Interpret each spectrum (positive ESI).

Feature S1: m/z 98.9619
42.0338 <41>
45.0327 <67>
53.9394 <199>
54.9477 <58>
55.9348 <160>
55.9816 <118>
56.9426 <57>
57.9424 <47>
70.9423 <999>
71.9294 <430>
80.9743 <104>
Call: Reads as inorganic or metal-containing ion. Confidence 0.80.

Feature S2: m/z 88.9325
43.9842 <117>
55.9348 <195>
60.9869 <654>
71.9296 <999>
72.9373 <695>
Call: Reads as inorganic or metal-containing ion. Confidence 0.80.

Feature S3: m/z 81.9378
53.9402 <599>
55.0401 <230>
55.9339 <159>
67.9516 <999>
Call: Reads as inorganic or metal-containing ion. Confidence 0.80.

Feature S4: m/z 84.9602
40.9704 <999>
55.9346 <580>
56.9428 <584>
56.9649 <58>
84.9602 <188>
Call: Reads as inorganic or metal-containing ion. Confidence 0.80.

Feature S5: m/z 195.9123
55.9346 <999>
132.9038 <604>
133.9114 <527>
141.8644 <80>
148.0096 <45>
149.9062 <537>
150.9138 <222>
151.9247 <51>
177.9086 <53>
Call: Reads as inorganic or metal-containing ion. Confidence 0.80.

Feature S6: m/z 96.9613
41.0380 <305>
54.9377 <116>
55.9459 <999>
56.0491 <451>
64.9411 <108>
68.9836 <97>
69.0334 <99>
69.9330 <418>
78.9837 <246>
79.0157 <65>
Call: Reads as inorganic or metal-containing ion. Confidence 0.80.

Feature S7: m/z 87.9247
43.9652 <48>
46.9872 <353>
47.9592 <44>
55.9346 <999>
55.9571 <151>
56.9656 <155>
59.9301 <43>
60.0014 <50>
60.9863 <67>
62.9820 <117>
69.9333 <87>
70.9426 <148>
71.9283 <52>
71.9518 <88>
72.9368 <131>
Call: Reads as inorganic or metal-containing ion. Confidence 0.80.

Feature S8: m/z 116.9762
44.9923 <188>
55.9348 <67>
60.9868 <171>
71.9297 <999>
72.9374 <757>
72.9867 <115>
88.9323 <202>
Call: Reads as inorganic or metal-containing ion. Confidence 0.80.

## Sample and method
Organism or sample type: Homo sapiens
MS platform: 6545 Q-TOF LC/MS
Dose: 05 uL injection
Study: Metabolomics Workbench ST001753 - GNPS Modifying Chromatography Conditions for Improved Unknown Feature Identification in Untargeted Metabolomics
Tags: GNPS
MassIVE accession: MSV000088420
